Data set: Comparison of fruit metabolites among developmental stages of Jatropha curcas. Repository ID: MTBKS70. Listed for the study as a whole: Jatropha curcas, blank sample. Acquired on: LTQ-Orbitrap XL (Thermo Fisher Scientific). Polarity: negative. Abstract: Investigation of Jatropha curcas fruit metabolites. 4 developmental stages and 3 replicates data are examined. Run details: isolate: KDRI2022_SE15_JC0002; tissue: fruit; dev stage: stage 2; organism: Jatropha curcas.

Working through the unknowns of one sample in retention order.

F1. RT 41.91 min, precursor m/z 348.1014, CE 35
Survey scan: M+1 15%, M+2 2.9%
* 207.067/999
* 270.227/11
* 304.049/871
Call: Tentatively Ampicillin, CC1(C)SC2C(NC(=O)C(N)c3ccccc3)C(=O)N2C1C(=O)O or a related isomer (C16H19N3O4S, [M-H]-). A better scan would help confirm this. Confidence 0.56.
Peak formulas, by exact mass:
207.067 C11H11O4- (C5H7N3S lost)
Possible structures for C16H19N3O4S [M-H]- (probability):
Ampicillin, CC1(C)SC2C(NC(=O)C(N)c3ccccc3)C(=O)N2C1C(=O)O: 56%
CC1(C)SC2CN(NC(=O)Cc3ccccc3)C(=O)N2C1C(=O)O: 6%
Penicillin T, CC1(C)SC2C(NC(=O)Cc3ccc(N)cc3)C(=O)N2C1C(=O)O: 6%
cephradine, CC1=C(C(=O)O)N2C(=O)C(NC(=O)C(N)C3=CCC=CC3)C2SC1: 4%
other: 28%

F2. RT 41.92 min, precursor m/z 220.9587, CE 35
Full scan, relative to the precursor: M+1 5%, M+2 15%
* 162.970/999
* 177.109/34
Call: Ion formula probably C8H5Cl2O3-. What was isolated is the M+2 isotope of that ion.

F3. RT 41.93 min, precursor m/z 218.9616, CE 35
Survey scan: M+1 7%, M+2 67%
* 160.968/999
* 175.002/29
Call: Ion formula probably C8H5Cl2O3-. A better scan would help confirm this. Much of the strong signal is not assigned to this ion.

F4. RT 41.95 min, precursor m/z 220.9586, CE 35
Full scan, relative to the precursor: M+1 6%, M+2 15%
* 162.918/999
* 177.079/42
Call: Ion formula C8H5Cl2O3-; adduct and structure open. What was isolated is the M+2 isotope of that ion.

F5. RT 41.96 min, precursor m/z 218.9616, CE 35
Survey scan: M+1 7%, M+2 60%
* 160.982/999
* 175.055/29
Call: Ion formula probably C8H5Cl2O3-. Much of the strong signal is not assigned to this ion.

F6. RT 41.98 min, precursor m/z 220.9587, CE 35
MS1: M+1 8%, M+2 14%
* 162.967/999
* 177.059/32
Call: Ion formula probably C8H5Cl2O3-. What was isolated is the M+2 isotope of that ion.

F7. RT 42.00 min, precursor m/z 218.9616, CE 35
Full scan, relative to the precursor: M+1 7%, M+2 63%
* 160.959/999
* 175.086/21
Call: Ion formula C8H5Cl2O3-; adduct and structure open. Much of the strong signal is not assigned to this ion.

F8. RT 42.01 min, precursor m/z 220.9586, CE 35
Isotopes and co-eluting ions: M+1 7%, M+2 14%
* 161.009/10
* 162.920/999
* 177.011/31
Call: Ion formula C8H5Cl2O3-; adduct and structure open. What was isolated is the M+2 isotope of that ion.

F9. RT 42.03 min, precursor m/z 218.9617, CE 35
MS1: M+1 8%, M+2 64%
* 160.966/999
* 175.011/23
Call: Ion formula probably C8H5Cl2O3-. Much of the strong signal is not assigned to this ion.

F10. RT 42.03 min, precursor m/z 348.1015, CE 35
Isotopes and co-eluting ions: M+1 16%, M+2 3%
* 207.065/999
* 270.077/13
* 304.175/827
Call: Tentatively Ampicillin, CC1(C)SC2C(NC(=O)C(N)c3ccccc3)C(=O)N2C1C(=O)O or a related isomer (C16H19N3O4S, [M-H]-). Confidence 0.64.
Possible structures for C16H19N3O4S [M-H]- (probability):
Ampicillin, CC1(C)SC2C(NC(=O)C(N)c3ccccc3)C(=O)N2C1C(=O)O: 32%
other: 68%

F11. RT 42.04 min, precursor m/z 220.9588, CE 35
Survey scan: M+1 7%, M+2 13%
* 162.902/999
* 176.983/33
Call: Ion formula C8H5Cl2O3-; adduct and structure open. What was isolated is the M+2 isotope of that ion.

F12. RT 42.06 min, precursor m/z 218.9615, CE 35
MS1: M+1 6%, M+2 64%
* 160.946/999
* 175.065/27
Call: Ion formula probably C8H5Cl2O3-. A better scan would help confirm this. Much of the strong signal is not assigned to this ion.

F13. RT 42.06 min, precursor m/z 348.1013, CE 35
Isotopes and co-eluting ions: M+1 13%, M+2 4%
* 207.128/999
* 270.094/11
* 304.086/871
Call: Ion formula probably C16H18N3O4S-. A better scan would help confirm this.

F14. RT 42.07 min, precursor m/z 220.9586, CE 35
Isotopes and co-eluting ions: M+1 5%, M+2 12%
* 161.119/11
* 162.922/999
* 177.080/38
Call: Ion formula probably C8H5Cl2O3-. What was isolated is the M+2 isotope of that ion.

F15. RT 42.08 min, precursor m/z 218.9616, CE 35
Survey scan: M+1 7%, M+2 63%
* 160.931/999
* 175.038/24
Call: Ion formula probably C8H5Cl2O3-. Much of the strong signal is not assigned to this ion.

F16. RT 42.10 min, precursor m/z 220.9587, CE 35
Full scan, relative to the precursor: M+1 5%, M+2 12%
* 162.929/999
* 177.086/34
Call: Ion formula C8H5Cl2O3-; adduct and structure open. What was isolated is the M+2 isotope of that ion.

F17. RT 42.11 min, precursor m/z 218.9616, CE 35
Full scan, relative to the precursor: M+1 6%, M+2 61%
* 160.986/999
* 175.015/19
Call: Ion formula probably C8H5Cl2O3-. A better scan would help confirm this. Much of the strong signal is not assigned to this ion.

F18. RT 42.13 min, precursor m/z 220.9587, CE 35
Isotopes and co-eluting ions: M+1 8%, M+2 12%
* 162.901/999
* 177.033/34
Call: Ion formula C8H5Cl2O3-; adduct and structure open. What was isolated is the M+2 isotope of that ion.

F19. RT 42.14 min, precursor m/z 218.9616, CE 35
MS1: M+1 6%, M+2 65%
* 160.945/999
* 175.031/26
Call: Ion formula probably C8H5Cl2O3-. A better scan would help confirm this. Much of the strong signal is not assigned to this ion.

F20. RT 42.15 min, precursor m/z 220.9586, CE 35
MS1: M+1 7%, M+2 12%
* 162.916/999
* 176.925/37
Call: Ion formula probably C8H5Cl2O3-. What was isolated is the M+2 isotope of that ion.

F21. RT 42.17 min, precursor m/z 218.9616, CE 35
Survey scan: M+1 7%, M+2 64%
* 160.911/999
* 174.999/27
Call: Ion formula C8H5Cl2O3-; adduct and structure open. A better scan would help confirm this. Much of the strong signal is not assigned to this ion.

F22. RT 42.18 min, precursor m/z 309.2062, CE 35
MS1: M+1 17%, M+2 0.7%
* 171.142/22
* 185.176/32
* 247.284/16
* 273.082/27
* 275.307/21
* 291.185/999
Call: Ion formula probably C18H29O4-. A better scan would help confirm this. Much of the strong signal is not assigned to this ion.

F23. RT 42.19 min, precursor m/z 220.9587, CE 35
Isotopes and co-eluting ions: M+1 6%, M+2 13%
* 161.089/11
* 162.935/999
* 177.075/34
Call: [M-H]- of C8H6Cl2O3; best candidate, uncertain: 2,4-Dichlorophenoxyacetic acid, O=C(O)COc1ccc(Cl)cc1Cl. Class: Benzene and substituted derivatives. What was isolated is the M+2 isotope of that ion. Confidence 0.61.

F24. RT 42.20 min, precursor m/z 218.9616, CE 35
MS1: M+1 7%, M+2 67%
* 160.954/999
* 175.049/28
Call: [M-H]- of C8H6Cl2O3; best candidate, uncertain: 2,4-Dichlorophenoxyacetic acid, O=C(O)COc1ccc(Cl)cc1Cl. Much of the strong signal is not assigned to this ion.

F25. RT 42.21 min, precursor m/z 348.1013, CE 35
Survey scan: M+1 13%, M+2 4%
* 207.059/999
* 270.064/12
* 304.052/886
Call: Tentatively Ampicillin, CC1(C)SC2C(NC(=O)C(N)c3ccccc3)C(=O)N2C1C(=O)O or a related isomer (C16H19N3O4S, [M-H]-). Confidence 0.64.
Peak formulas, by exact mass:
207.059 C10H11N2OS- (C6H7NO3 lost)
Possible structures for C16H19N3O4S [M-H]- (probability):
Ampicillin, CC1(C)SC2C(NC(=O)C(N)c3ccccc3)C(=O)N2C1C(=O)O: 32%
other: 68%

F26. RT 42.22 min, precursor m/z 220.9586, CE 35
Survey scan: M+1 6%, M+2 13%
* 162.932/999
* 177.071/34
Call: Ion formula C8H5Cl2O3-; adduct and structure open. What was isolated is the M+2 isotope of that ion.

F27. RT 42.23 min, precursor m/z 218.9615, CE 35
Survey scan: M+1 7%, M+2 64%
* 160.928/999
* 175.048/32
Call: Ion formula C8H5Cl2O3-; adduct and structure open. A better scan would help confirm this. Much of the strong signal is not assigned to this ion.

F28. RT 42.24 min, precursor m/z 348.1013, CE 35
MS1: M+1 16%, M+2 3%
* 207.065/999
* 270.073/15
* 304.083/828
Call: Tentatively Ampicillin, CC1(C)SC2C(NC(=O)C(N)c3ccccc3)C(=O)N2C1C(=O)O or a related isomer (C16H19N3O4S, [M-H]-). Confidence 0.64.
Possible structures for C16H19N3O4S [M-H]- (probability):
Ampicillin, CC1(C)SC2C(NC(=O)C(N)c3ccccc3)C(=O)N2C1C(=O)O: 32%
Penicillin T, CC1(C)SC2C(NC(=O)Cc3ccc(N)cc3)C(=O)N2C1C(=O)O: 5%
other: 63%

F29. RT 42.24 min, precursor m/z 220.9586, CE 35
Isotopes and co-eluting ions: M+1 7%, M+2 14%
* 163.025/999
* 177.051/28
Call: Ion formula probably C8H5Cl2O3-. What was isolated is the M+2 isotope of that ion.
